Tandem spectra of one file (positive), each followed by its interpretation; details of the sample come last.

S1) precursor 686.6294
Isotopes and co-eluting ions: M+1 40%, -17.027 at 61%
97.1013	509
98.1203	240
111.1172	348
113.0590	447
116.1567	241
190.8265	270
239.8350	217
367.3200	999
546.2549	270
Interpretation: Tentative composition C41H84NO6+. Retention time: 16.5 min. Collision energy 30.
Peak formulas, by exact mass: 97.1013: C7H13+; 111.1172: C8H15+; 113.0590: C6H9O2+; 367.3200: C23H43O3+

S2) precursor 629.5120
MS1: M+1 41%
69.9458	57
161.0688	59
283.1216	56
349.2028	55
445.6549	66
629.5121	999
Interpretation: Composition C38H70NaO5+; not identified further. Another ion of the same compound would help confirm this. Retention time: 16.5 min. Collision energy 30.

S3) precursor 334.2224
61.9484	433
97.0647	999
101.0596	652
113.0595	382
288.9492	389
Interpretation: Composition C16H32NO6+; not identified further. This scan alone may not settle the call. The spectrum may be mixed. Retention time: 16.5 min. Collision energy 30.
Peak formulas, by exact mass: 97.0647: C6H9O+; 101.0596: C5H9O2+; 113.0595: C6H9O2+

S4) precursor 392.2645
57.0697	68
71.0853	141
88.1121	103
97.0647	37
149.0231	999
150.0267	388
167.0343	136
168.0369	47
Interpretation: Tentative composition C19H38NO7+. Another ion of the same compound would help confirm this. The spectrum may be mixed. Retention time: 16.5 min. Collision energy 30.
Peak formulas, by exact mass: 57.0697: C4H9+; 71.0853: C5H11+; 88.1121: C5H14N+; 149.0231: C8H5O3+; 167.0343: C8H7O4+

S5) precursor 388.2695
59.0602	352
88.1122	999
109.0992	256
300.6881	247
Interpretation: Tentative composition C20H38NO6+. Another ion of the same compound would help confirm this. The spectrum may be mixed. Retention time: 16.5 min. Collision energy 30.
Peak formulas, by exact mass: 88.1122: C5H14N+

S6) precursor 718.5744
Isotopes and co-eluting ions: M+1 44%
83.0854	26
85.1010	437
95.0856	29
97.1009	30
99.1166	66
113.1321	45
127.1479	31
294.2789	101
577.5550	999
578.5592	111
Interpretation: Tentatively the lipid PE O-35:1 (C40H80NO7P, [M+H]+). Retention time: 16.5 min. Collision energy 30.
Peak formulas, by exact mass: 85.1010: C6H13+; 99.1166: C7H15+; 113.1321: C8H17+; 294.2789: C19H36NO+; 577.5550: C38H73O3+

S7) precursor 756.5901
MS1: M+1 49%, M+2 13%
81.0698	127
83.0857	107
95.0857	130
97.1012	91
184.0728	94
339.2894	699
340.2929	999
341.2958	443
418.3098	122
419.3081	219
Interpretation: Composition C43H83NO7P+; not identified further. Retention time: 16.5 min. Collision energy 30.
Peak formulas, by exact mass: 81.0698: C6H9+; 83.0857: C6H11+; 95.0857: C7H11+; 97.1012: C7H13+; 184.0728: C5H15NO4P+; 339.2894: C21H39O3+

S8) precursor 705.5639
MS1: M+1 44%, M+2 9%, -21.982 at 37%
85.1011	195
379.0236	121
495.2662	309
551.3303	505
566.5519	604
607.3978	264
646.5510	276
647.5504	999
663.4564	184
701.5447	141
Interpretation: Composition C41H78NaO7+; not identified further. Another ion of the same compound would help confirm this. Much of the strong signal is not assigned to this ion. Retention time: 16.5 min. Collision energy 30.

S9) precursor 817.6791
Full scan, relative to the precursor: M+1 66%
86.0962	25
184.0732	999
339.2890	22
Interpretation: Tentative composition C46H94N2O7P+. Another ion of the same compound would help confirm this. Retention time: 16.5 min. Collision energy 30.
Peak formulas, by exact mass: 184.0732: C5H15NO4P+

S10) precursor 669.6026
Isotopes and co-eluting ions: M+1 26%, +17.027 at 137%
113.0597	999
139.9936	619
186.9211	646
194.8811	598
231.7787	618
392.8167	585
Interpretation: Reads as inorganic or metal-containing ion. Retention time: 16.5 min. Collision energy 30.

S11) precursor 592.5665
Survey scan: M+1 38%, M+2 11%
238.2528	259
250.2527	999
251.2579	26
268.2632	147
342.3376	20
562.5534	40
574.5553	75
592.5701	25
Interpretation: Tentatively the lipid Cer 38:2;O2 (C38H73NO3, [M+H]+). Retention time: 16.5 min. Collision energy 30.
Peak formulas, by exact mass: 238.2528: C16H32N+; 250.2527: C17H32N+; 268.2632: C17H34NO+; 562.5534: C37H72NO2+ (CH2O lost); 574.5553: C38H72NO2+ (H2O lost); 592.5701: precursor

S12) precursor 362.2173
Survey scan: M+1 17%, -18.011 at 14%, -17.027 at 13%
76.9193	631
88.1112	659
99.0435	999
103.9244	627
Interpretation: Tentative composition C17H32NO7+. This scan alone may not settle the call. Retention time: 16.5 min. Collision energy 30.
Peak formulas, by exact mass: 88.1112: C5H14N+; 99.0435: C5H7O2+

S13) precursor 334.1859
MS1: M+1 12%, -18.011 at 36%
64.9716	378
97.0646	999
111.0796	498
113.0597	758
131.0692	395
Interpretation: C15H28NO7+; most likely C15H24O7 as [M+NH4]+. No structure assigned. This scan alone may not settle the call. Retention time: 16.5 min. Collision energy 30.
Peak formulas, by exact mass: 97.0646: C6H9O+; 111.0796: C7H11O+; 113.0597: C6H9O2+; 131.0692: C6H11O3+

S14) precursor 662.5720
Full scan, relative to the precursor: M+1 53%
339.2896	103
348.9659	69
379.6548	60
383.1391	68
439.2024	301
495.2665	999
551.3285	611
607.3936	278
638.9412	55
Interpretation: Composition C41H76NO5+; not identified further. Much of the strong signal is not assigned to this ion. Retention time: 16.5 min. Collision energy 30.

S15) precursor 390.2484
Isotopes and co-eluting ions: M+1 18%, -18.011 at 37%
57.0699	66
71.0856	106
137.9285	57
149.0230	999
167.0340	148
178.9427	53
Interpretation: By mass alone: 71.0856 C5H11+, 57.0699 C4H9+. Retention time: 16.5 min. Collision energy 30.

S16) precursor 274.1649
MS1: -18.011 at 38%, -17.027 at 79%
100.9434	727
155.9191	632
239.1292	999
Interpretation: Composition C13H24NO5+; not identified further. This scan alone may not settle the call. Retention time: 16.5 min. Collision energy 30.

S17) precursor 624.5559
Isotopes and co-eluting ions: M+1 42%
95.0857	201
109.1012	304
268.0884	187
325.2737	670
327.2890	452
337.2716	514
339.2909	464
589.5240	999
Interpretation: Composition C38H74NO5+; not identified further. Class: Glycerolipids. Retention time: 16.6 min. Collision energy 30.
Peak formulas, by exact mass: 95.0857: C7H11+; 109.1012: C8H13+; 325.2737: C20H37O3+; 327.2890: C20H39O3+; 339.2909: C24H37N+•

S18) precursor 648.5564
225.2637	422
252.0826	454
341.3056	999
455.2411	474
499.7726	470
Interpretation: Tentative composition C40H74NO5+. This scan alone may not settle the call. Retention time: 16.6 min. Collision energy 30.

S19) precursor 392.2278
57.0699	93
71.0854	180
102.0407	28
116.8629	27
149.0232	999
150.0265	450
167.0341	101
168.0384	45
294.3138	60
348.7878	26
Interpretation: Tentative composition C18H34NO8+. This spectrum alone may not be enough to confirm it. The spectrum may be mixed. Retention time: 16.6 min. Collision energy 30.
Peak formulas, by exact mass: 57.0699: C4H9+; 71.0854: C5H11+; 149.0232: C8H5O3+; 167.0341: C8H7O4+

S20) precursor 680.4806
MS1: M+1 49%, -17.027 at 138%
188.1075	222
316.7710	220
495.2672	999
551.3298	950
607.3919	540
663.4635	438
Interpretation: Tentative composition C42H67NO4P+. This scan alone may not settle the call. Retention time: 16.6 min. Collision energy 30.

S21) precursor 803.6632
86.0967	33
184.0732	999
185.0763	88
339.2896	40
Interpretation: Tentative composition C45H92N2O7P+. The spectrum may be mixed. Retention time: 16.6 min. Collision energy 30.
Peak formulas, by exact mass: 184.0732: C5H15NO4P+

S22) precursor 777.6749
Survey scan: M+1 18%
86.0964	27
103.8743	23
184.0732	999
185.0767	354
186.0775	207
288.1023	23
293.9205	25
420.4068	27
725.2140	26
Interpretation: [M+H]+ of SM 39:0;O2, C44H91N2O6P. What was isolated is the M+2 isotope of that ion. Retention time: 16.6 min. Collision energy 30.

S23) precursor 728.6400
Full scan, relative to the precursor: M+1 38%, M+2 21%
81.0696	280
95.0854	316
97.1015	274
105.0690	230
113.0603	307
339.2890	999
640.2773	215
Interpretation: Tentative composition C43H86NO7+. Retention time: 16.6 min. Collision energy 30.
Peak formulas, by exact mass: 81.0696: C6H9+; 95.0854: C7H11+; 97.1015: C7H13+; 105.0690: C8H9+; 113.0603: C6H9O2+; 339.2890: C21H39O3+

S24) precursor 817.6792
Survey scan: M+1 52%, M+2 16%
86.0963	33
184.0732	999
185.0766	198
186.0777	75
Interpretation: Tentative composition C46H94N2O7P+. Another ion of the same compound would help confirm this. Retention time: 16.6 min. Collision energy 30.
Peak formulas, by exact mass: 184.0732: C5H15NO4P+

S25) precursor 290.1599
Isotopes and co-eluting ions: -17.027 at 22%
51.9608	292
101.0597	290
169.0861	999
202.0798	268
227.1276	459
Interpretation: Tentative composition C13H24NO6+. Retention time: 16.6 min. Collision energy 30.
Peak formulas, by exact mass: 101.0597: C5H9O2+; 169.0861: C9H13O3+; 227.1276: C12H19O4+ (CH5NO2 lost)

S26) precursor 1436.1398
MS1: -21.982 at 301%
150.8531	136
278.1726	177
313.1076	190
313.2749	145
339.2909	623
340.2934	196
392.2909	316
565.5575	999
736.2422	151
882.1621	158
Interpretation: Tentative composition C80H161N2O14P2+. Another ion of the same compound would help confirm this. Much of the strong signal is not assigned to this ion. Retention time: 16.6 min. Collision energy 30.

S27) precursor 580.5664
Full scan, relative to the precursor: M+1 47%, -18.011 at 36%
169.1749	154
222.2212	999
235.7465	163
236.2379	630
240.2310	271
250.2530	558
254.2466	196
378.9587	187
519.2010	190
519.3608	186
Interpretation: Tentatively the lipid Cer 37:1;O2 (C37H73NO3, [M+H]+). Retention time: 16.6 min. Collision energy 30.
Peak formulas, by exact mass: 222.2212: C15H28N+; 240.2310: C15H30NO+; 250.2530: C17H32N+; 254.2466: C16H32NO+

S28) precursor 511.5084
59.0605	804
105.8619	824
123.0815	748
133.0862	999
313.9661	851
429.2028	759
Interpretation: Tentative composition C33H67O3+. This scan alone may not settle the call. Much of the strong signal is not assigned to this ion. Retention time: 16.6 min. Collision energy 30.

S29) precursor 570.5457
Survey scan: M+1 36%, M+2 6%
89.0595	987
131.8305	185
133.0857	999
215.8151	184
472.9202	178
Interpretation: Tentative composition C35H72NO4+. Retention time: 16.6 min. Collision energy 30.

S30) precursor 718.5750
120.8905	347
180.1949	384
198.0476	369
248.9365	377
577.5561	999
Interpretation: Tentative composition C40H81NO7P+. Retention time: 16.6 min. Collision energy 30.

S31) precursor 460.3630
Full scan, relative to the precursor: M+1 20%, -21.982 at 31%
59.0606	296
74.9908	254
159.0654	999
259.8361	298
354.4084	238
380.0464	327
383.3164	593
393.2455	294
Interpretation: Tentative composition C25H50NO6+. Retention time: 16.6 min. Collision energy 30.

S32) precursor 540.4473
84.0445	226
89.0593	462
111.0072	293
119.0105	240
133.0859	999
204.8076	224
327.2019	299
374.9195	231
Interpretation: Tentative composition C28H62NO8+. Retention time: 16.6 min. Collision energy 30.
Peak formulas, by exact mass: 111.0072: C5H3O3+

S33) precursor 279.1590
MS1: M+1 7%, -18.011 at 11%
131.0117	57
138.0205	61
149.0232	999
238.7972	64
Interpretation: Tentative composition C16H23O4+. Retention time: 16.6 min. Collision energy 30.
Peak formulas, by exact mass: 149.0232: C8H5O3+
Possible structures for C16H22O4 [M+H]+ (probability): 0.26 Dibutyl phthalate, CCCCOC(=O)c1ccccc1C(=O)OCCCC; 0.05 Diisobutyl phthalate, CC(C)COC(=O)c1ccccc1C(=O)OCC(C)C; 0.04 Octyl hydrogen phthalate, CCCCCCCCOC(=O)c1ccccc1C(=O)O; 0.03 MEHP, CCCCC(CC)COC(=O)c1ccccc1C(=O)O; 0.62 something else

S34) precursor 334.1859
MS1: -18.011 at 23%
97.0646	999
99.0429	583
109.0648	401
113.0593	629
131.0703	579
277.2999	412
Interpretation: C15H28NO7+; most likely C15H24O7 as [M+NH4]+. No structure assigned. This scan alone may not settle the call. Retention time: 16.6 min. Collision energy 30.
Peak formulas, by exact mass: 97.0646: C6H9O+; 99.0429: C5H7O2+; 109.0648: C7H9O+; 113.0593: C6H9O2+; 131.0703: C6H11O3+

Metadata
Organism or sample type: Caenorhabditis elegans
Acquired on: Thermo Orbitrap ID-X Tribrid
Time: day 1 adult
Medium: NGM plates with OP50, 51 mM NaCl
Genotype: wild type
Material: whole worms (day 1 adults)
Method: positive mode lipidomics, C18
Sample: sample source: C.Elegans tissue
Study: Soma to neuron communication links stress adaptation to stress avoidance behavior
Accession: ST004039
